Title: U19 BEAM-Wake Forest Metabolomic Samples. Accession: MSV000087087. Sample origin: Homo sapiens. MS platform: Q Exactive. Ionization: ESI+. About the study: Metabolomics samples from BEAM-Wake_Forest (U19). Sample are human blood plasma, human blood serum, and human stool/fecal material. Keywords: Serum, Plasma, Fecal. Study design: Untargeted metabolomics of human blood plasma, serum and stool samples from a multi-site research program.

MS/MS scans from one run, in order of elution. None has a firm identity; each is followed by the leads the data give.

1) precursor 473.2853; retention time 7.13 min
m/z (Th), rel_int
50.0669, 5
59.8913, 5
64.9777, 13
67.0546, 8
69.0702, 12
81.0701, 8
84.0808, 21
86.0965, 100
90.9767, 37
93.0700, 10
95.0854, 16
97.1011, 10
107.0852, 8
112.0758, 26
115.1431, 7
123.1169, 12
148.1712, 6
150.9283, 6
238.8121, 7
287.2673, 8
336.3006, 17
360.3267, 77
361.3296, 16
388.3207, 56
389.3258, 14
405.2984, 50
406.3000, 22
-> Small ions: 112.0758 C6H10NO+, 86.0965 C5H12N+, 84.0808 C5H10N+. Possible markers: 86.0965 (leucine or isoleucine immonium), 84.0808 (lysine or pipecolate immonium).

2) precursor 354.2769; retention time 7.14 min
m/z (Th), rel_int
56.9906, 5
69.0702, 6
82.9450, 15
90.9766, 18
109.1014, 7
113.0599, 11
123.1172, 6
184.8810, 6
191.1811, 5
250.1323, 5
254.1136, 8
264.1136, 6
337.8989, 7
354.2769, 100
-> The ion is C22H37NNaO+. This ion alone may not settle the call.

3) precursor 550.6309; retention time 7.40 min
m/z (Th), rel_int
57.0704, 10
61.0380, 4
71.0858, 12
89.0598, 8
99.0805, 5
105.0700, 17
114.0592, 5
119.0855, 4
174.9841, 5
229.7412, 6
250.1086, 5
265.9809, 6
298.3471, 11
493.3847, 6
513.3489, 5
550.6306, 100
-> Small ions: 105.0700 C8H9+, 71.0858 C5H11+, 57.0704 C4H9+.

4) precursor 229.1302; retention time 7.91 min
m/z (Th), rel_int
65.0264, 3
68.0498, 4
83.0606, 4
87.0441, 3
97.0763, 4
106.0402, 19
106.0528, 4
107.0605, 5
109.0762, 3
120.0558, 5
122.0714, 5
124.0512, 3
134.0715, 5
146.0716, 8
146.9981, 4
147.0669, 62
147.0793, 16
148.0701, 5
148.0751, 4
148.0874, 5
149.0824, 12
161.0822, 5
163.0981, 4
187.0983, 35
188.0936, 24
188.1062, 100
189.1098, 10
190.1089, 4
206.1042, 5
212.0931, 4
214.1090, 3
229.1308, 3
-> Small ions: 122.0714 C6H8N3+.

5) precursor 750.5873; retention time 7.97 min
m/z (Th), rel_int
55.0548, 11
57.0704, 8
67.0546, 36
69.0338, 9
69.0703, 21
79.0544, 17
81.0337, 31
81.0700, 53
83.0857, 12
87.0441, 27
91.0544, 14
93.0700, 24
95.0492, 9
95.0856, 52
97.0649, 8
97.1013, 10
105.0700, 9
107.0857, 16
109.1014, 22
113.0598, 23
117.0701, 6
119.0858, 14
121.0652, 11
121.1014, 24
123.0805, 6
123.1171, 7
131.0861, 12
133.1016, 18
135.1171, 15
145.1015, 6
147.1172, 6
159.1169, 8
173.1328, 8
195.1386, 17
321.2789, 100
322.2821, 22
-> Main product ions: 321.2789 C21H37O2+, 95.0856 C7H11+, 81.0700 C6H9+, 67.0546 C5H7+. Ion formula probably C44H80NO8+. (p = 0.59)

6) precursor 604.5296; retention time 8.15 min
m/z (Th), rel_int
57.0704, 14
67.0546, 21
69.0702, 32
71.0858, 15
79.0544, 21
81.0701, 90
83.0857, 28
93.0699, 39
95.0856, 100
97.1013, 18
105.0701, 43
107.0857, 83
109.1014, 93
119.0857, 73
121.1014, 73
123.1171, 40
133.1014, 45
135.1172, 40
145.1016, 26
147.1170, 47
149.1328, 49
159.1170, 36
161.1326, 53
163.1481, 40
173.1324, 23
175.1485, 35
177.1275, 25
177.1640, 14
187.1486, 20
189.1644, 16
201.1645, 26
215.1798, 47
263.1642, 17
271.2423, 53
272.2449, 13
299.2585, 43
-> Ion C38H70NO4+, likely [M+NH4]+ of C38H66O4; structure open. Likely class: Fatty Acyls. (p = 0.89).
Candidates for C38H66O4 [M+NH4]+, with the chance of each: CCC=CCC=CCC=CCCCCCCCC(=O)OC(C=CCCCCCCCC)CCCCCCCCC(=O)O (5%); CCCCCCC=CCC=CCCCCCCCC(=O)OC(C=CCC=CCCCCCC)CCCCCCC(=O)O (4%); CCCCCC=CCC=CCCCCCCCC(=O)OCCOC(=O)CCCCCCCC=CCC=CCCCCC (4%); CCCCCC(C=CC=CCCCCCCCC(=O)OC)C(C=CC=CCCCCCCCC(=O)OC)CCCCC (in silico) (4%); not listed (83%)

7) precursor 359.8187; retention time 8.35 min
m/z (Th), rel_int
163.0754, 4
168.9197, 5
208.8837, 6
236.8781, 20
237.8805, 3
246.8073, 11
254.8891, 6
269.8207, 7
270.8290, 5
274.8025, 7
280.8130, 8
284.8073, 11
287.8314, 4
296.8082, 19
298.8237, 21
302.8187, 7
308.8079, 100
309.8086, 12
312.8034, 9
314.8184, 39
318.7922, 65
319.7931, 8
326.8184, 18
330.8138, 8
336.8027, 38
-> Reads as inorganic or metal-containing ion. (p = 0.80)

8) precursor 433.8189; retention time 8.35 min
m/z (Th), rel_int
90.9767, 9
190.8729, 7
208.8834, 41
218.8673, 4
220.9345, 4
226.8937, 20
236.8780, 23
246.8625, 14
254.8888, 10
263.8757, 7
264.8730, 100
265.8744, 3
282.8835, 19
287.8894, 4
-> Reads as inorganic or metal-containing ion. (p = 0.80)

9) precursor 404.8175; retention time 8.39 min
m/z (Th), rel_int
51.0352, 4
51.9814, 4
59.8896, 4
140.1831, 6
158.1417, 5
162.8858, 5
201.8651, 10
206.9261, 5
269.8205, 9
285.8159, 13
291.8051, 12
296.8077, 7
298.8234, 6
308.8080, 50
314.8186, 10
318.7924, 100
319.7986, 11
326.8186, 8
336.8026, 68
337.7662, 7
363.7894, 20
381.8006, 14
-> Reads as inorganic or metal-containing ion. (p = 0.80)

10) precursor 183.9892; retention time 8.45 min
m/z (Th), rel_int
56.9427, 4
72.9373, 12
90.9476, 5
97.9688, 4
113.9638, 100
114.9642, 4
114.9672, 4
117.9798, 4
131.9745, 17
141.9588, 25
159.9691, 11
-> Reads as inorganic or metal-containing ion. (p = 0.80)
